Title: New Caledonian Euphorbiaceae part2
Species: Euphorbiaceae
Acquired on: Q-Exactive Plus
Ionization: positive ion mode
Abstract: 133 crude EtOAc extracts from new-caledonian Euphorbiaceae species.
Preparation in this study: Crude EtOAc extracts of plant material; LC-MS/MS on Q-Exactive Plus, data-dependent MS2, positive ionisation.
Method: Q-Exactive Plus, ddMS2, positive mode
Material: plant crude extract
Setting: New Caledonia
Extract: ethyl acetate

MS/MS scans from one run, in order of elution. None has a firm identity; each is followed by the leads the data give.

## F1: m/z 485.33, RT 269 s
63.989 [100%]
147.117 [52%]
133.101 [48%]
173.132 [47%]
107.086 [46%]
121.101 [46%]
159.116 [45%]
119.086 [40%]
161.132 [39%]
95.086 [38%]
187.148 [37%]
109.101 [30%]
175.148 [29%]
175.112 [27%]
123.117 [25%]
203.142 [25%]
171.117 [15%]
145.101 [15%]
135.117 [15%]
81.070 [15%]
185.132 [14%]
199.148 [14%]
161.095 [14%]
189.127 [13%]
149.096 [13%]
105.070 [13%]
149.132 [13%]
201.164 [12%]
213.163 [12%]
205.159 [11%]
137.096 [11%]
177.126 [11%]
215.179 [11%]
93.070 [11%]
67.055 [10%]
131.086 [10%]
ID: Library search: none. No formula scored well. Low-mass fragments fit 171.117 C13H15+, 145.101 C11H13+, 137.096 C9H13O+, 131.086 C10H11+, 119.086 C9H11+, 109.101 C8H13+, 107.086 C8H11+, 105.070 C8H9+, 95.086 C7H11+, 93.070 C7H9+, 81.070 C6H9+.

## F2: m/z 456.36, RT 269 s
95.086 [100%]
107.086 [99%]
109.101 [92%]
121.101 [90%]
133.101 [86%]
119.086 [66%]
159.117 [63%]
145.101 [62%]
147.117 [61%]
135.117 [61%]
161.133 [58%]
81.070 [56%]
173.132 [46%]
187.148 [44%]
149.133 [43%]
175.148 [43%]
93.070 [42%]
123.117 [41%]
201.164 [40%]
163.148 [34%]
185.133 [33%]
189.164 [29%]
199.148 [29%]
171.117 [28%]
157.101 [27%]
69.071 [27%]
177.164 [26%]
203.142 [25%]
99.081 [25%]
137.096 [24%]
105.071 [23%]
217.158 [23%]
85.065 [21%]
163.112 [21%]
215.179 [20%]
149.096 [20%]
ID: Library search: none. No formula scored well. Low-mass fragments fit 163.148 C12H19+, 163.112 C11H15O+, 161.133 C12H17+, 159.117 C12H15+, 145.101 C11H13+, 137.096 C9H13O+, 119.086 C9H11+, 109.101 C8H13+, 107.086 C8H11+, 105.071 C8H9+, 99.081 C6H11O+, 95.086 C7H11+, 93.070 C7H9+, 85.065 C5H9O+, 81.070 C6H9+, 69.071 C5H9+.

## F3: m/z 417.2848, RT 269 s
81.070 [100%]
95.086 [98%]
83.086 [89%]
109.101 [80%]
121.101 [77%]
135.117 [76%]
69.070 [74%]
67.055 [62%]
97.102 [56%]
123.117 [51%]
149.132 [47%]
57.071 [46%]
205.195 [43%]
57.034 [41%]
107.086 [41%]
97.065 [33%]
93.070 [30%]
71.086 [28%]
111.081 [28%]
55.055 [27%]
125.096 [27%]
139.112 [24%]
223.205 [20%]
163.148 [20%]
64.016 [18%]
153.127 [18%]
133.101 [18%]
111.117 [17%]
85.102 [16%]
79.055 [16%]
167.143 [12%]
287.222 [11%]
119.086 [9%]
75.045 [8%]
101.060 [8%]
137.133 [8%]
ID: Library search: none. No formula scored well. Low-mass fragments fit 163.148 C12H19+, 153.127 C10H17O+, 139.112 C9H15O+, 137.133 C10H17+, 125.096 C8H13O+, 119.086 C9H11+, 111.117 C8H15+, 111.081 C7H11O+, 109.101 C8H13+, 107.086 C8H11+, 101.060 C5H9O2+, 97.102 C7H13+, 97.065 C6H9O+, 95.086 C7H11+, 93.070 C7H9+, 85.102 C6H13+, 83.086 C6H11+, 81.070 C6H9+, 79.055 C6H7+, 75.045 C3H7O2+, 71.086 C5H11+, 69.070 C5H9+, 67.055 C5H7+, 57.034 C3H5O+.
